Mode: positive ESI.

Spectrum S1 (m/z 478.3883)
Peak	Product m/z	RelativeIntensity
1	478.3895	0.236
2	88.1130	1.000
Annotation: Ion formula probably C29H52NO4+. This scan alone may not settle the call. Confidence 0.85. It comes off at 10.9 min.
Peak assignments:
478.3895 C29H52NO4+ (precursor)
88.1130 C5H14N+

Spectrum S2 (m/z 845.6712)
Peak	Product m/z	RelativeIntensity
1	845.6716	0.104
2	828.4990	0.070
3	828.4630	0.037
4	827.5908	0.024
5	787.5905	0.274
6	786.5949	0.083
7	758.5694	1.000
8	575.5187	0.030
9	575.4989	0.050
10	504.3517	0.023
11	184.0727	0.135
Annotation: Ion formula probably C47H94N2O8P+. It comes off at 6.2 min.
Peak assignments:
845.6716 C47H94N2O8P+ (precursor)
758.5694 C42H81NO8P+ (C5H13N lost)
184.0727 C5H15NO4P+

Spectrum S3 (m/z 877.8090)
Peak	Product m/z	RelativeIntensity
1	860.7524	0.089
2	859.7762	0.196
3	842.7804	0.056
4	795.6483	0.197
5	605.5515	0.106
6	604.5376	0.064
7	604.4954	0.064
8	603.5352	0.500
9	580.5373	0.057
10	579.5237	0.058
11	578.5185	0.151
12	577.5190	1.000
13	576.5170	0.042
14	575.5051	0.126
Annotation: Ion formula probably C55H106NO6+. It comes off at 9.6 min.

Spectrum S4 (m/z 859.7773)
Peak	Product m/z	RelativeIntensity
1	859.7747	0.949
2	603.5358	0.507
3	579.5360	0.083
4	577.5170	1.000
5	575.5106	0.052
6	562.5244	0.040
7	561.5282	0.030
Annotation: Ion formula probably C55H103O6+. This ion alone may not settle the call. Confidence 0.72. It comes off at 10.5 min.
Peak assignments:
859.7747 C55H103O6+ (precursor)
603.5358 C39H71O4+
579.5360 C37H71O4+
577.5170 C37H69O4+

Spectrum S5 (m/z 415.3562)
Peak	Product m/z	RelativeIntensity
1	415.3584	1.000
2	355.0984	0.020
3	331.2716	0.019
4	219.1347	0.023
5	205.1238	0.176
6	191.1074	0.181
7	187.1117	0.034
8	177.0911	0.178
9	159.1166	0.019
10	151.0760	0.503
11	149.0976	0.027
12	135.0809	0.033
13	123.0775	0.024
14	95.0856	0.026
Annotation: Ion formula probably C28H47O2+. Class: Prenol lipids. Confidence 0.87. It comes off at 6.5 min.
Structure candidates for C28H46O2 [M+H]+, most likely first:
CC(C)=CCCC(C)CCCC(C)CCCC1(C)CCc2cc(O)c(C)c(C)c2O1 (0.28)
CC(C)=CCCC(C)CCCC(C)CCCC1(C)CCc2c(C)c(O)cc(C)c2O1 (0.13)
none of these (0.59)
Peak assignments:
415.3584 C28H47O2+ (precursor)
205.1238 C13H17O2+
191.1074 C12H15O2+
187.1117 C13H15O+
177.0911 C11H13O2+
151.0760 C9H11O2+
135.0809 C9H11O+
95.0856 C7H11+

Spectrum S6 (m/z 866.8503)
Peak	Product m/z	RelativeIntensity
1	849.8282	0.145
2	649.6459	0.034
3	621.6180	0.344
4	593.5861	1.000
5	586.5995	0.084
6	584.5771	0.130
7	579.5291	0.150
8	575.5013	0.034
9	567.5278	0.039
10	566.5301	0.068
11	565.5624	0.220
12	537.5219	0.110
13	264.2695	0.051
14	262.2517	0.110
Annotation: Mass differences fit NH3 to 849.8282. No confident formula. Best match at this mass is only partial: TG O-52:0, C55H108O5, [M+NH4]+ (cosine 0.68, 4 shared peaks). It comes off at 11.4 min.

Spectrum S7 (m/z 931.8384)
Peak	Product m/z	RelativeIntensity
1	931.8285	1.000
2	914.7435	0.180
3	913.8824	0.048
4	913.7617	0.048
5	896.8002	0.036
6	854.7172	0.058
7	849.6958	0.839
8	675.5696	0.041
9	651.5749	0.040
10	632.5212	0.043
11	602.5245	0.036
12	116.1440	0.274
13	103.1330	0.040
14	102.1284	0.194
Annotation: Fragments with one fitting formula: 116.1440 C7H18N+, 102.1284 C6H16N+. No confident formula. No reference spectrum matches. It comes off at 9.9 min.

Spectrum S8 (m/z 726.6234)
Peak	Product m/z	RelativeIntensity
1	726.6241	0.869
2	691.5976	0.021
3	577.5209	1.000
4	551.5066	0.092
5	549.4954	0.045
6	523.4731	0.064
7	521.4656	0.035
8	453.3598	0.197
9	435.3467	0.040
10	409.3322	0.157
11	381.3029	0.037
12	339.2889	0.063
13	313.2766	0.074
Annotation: Ion formula probably C43H84NO7+. It comes off at 8.3 min.
Peak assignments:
726.6241 C43H84NO7+ (precursor)
577.5209 C37H69O4+ (C6H15NO3 lost)
551.5066 C35H67O4+ (C8H17NO3 lost)
523.4731 C33H63O4+
453.3598 C27H49O5+
409.3322 C25H45O4+
339.2889 C21H39O3+

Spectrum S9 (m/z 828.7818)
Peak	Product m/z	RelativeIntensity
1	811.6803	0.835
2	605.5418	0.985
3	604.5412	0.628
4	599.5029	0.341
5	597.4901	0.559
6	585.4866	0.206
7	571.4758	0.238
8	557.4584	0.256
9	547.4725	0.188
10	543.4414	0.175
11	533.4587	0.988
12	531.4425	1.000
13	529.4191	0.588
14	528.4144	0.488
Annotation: No confident formula. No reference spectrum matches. It comes off at 9.6 min.

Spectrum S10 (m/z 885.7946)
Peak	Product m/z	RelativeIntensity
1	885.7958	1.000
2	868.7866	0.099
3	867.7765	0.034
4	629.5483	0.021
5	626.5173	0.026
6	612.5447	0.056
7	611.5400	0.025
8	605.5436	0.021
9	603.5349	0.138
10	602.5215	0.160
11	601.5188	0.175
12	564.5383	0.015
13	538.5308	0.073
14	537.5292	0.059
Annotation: Likely formula C57H104O6 ([M+H]+, ion C57H105O6+). Class: Glycerolipids. Confidence 0.75. It comes off at 10.6 min.
Peak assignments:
885.7958 C57H105O6+ (precursor)
868.7866 C57H104O5+•
629.5483 C41H73O4+
611.5400 C41H71O3+
603.5349 C39H71O4+
601.5188 C39H69O4+

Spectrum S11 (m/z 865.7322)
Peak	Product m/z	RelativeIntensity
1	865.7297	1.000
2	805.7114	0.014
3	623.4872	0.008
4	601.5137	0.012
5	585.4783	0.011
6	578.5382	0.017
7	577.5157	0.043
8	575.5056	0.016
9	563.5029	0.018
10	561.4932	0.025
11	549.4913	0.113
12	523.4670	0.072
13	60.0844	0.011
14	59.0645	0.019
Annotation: Ion formula probably C54H98NaO6+. It comes off at 10.2 min.
Peak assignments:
865.7297 C54H98NaO6+ (precursor)
578.5382 C39H71NaO+•
577.5157 C35H70NaO4+
549.4913 C35H65O4+

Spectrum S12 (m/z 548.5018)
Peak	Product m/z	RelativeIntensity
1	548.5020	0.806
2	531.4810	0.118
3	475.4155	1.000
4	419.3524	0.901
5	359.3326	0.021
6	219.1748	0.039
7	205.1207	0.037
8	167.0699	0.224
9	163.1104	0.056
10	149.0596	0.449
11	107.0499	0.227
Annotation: Likely Irganox 1076, CCCCCCCCCCCCCCCCCCOC(=O)CCc1cc(C(C)(C)C)c(O)c(C(C)(C)C)c1 or a close isomer (C35H62O3, [M+NH4]+). Class: Fatty Acyls. Confidence 0.87. It comes off at 8.1 min.
Structure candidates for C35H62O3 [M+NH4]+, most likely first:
Irganox 1076, CCCCCCCCCCCCCCCCCCOC(=O)CCc1cc(C(C)(C)C)c(O)c(C(C)(C)C)c1 (0.39)
octadecyl 3-(2,3-ditert-butyl-4-hydroxyphenyl)propanoate, CCCCCCCCCCCCCCCCCCOC(=O)CCc1ccc(O)c(C(C)(C)C)c1C(C)(C)C (0.03)
none of these (0.58)
Peak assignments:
548.5020 C35H66NO3+ (precursor)
531.4810 C35H63O3+ (NH3 lost)
475.4155 C31H55O3+ (C4H11N lost)
419.3524 C27H47O3+ (C8H19N lost)
167.0699 C9H11O3+
149.0596 C9H9O2+
107.0499 C7H7O+

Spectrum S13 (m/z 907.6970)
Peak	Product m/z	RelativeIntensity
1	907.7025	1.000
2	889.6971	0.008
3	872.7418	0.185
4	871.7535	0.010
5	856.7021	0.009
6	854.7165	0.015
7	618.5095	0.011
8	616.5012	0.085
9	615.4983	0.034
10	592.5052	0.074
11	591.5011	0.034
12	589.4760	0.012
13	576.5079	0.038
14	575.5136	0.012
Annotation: Ion formula probably C55H96NaO8+. This ion alone may not settle the call. It comes off at 8.1 min.

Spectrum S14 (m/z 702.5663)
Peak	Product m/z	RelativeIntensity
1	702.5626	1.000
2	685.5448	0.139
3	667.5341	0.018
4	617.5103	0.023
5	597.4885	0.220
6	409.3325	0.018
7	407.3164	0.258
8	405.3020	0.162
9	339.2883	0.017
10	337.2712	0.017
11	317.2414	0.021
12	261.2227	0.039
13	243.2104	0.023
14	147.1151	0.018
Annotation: No confident formula. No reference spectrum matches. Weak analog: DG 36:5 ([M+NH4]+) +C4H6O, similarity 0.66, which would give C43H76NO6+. It comes off at 7.9 min.

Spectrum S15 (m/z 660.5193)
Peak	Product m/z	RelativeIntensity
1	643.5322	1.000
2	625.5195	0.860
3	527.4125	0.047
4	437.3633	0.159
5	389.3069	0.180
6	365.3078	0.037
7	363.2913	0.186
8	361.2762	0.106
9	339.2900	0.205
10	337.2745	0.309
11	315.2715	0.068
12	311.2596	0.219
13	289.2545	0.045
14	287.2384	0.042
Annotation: Ion formula probably C40H70NO6+. It comes off at 7.5 min.

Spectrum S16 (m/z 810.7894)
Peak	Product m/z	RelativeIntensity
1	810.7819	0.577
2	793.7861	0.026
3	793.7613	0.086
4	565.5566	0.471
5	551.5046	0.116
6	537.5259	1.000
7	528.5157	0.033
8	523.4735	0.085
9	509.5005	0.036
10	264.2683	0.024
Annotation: No confident formula. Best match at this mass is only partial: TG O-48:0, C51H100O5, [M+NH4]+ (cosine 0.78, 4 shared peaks). It comes off at 10.9 min.

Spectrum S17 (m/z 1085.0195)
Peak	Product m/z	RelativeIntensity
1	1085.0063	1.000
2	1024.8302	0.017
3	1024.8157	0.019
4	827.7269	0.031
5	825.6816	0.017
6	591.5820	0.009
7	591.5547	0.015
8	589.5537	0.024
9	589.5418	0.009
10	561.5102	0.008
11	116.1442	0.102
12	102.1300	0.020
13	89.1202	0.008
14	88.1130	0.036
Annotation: Ion formula probably C70H134NO6+. This scan alone may not settle the call. It comes off at 11.3 min.

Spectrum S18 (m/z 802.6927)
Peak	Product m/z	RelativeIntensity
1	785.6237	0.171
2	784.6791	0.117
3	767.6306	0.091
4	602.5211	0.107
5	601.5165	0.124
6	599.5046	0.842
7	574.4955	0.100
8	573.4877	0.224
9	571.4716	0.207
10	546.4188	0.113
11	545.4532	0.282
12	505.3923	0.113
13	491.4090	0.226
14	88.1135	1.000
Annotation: Ion formula C50H92NO6+; adduct and structure open. Class: Glycerolipids. Confidence 0.92. It comes off at 8.6 min.
Peak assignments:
784.6791 C50H90NO5+ (H2O lost)
599.5046 C39H67O4+
574.4955 C37H66O4+•
573.4877 C37H65O4+
571.4716 C37H63O4+
546.4188 C33H56NO5+
505.3923 C31H53O5+
491.4090 C31H55O4+

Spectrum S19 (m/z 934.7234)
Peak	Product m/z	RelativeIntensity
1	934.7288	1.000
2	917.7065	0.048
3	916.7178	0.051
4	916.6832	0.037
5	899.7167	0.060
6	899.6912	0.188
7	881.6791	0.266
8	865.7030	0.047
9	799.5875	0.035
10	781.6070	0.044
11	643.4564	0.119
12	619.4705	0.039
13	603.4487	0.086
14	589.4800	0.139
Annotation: Mass differences fit H2O to 916.7178, H2O + NH3 to 899.6912. No confident formula. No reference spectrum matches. It comes off at 6.4 min.

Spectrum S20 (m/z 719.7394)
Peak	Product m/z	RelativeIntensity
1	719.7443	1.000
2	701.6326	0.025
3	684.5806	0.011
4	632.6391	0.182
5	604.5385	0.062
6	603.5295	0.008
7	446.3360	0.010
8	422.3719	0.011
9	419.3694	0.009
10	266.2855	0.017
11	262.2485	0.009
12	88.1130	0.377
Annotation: Fragments with one fitting formula: 88.1130 C5H14N+. Formula candidates: C47H95N2O2+ (score 0.48, explains 46%). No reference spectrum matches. It comes off at 8.6 min.

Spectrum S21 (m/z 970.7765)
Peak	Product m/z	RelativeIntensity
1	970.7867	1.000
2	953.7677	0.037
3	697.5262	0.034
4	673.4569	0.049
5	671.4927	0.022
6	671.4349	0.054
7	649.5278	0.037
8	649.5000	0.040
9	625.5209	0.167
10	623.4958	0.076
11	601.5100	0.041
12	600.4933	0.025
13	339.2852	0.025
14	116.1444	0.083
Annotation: Ion formula probably C63H102NO6+. The selected precursor is its M+2 isotope peak. Confidence 0.82. It comes off at 10.0 min.

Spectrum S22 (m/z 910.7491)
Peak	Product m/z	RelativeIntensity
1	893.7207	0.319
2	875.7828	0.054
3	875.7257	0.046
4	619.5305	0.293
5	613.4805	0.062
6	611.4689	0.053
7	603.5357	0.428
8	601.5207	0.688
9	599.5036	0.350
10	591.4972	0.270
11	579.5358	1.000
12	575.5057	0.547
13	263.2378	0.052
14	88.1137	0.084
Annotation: Ion formula probably C57H100NO7+. It comes off at 9.6 min.
Peak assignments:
893.7207 C57H97O7+ (NH3 lost)
619.5305 C39H71O5+
613.4805 C39H65O5+
611.4689 C39H63O5+
603.5357 C39H71O4+
601.5207 C39H69O4+
599.5036 C39H67O4+
591.4972 C37H67O5+
579.5358 C37H71O4+
575.5057 C37H67O4+
263.2378 C18H31O+

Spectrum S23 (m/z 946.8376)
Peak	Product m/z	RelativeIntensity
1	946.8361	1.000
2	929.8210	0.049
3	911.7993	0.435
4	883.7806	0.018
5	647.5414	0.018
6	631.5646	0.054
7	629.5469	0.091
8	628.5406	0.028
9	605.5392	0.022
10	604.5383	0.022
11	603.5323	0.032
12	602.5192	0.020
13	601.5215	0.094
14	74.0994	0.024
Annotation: Ion formula probably C59H110NO7+. Class: Glycerolipids. The selected precursor is its M+2 isotope peak. Confidence 0.88. It comes off at 9.5 min.

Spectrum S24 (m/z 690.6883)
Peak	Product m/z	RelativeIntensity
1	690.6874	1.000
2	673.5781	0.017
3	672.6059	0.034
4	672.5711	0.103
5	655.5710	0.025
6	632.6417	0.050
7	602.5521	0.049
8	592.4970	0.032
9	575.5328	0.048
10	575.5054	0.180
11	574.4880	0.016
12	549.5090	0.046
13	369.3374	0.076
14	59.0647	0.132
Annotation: Likely inorganic or metal-containing ion. Confidence 0.65. It comes off at 8.6 min.

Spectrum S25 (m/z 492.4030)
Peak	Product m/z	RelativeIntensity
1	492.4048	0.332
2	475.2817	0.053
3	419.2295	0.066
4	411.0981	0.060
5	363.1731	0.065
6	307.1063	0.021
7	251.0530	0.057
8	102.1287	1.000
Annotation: Ion formula probably C30H54NO4+. This scan alone may not settle the call. Confidence 0.78. It comes off at 11.2 min.

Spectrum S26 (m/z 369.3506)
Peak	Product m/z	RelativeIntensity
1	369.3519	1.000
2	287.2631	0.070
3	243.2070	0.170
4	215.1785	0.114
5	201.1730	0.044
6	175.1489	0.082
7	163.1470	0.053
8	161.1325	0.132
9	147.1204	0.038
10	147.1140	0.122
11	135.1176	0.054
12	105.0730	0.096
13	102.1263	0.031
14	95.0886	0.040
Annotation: Ion formula probably C27H45+. It comes off at 10.9 min.

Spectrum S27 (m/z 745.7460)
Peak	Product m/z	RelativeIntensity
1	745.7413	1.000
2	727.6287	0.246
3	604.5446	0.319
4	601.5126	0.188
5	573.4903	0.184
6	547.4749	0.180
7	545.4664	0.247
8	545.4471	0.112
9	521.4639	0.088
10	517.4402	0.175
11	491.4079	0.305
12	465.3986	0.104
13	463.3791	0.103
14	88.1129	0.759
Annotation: Fragments with one fitting formula: 88.1129 C5H14N+. No confident formula. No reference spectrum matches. It comes off at 9.2 min.

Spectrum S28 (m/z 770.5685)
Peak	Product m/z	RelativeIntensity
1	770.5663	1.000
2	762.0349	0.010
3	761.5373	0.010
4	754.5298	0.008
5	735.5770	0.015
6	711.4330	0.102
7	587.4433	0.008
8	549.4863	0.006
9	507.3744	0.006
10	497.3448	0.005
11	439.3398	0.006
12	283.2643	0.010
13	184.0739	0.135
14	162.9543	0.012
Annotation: Ion formula probably C43H81NO8P+. This scan alone may not settle the call. Confidence 0.74. It comes off at 6.0 min.
Peak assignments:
770.5663 C43H81NO8P+ (precursor)
587.4433 C33H64O6P+ (C10H17NO2 lost)
549.4863 C35H65O4+
283.2643 C18H35O2+
184.0739 C5H15NO4P+

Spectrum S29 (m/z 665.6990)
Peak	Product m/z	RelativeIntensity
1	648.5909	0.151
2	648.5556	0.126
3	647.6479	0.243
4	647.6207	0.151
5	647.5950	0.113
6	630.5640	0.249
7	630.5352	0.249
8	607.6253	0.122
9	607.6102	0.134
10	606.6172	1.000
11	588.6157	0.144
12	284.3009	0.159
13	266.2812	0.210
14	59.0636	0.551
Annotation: Likely inorganic or metal-containing ion. Confidence 0.65. It comes off at 8.5 min.

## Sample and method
This injection: method: positive ion mode; run type: pooled QC
Data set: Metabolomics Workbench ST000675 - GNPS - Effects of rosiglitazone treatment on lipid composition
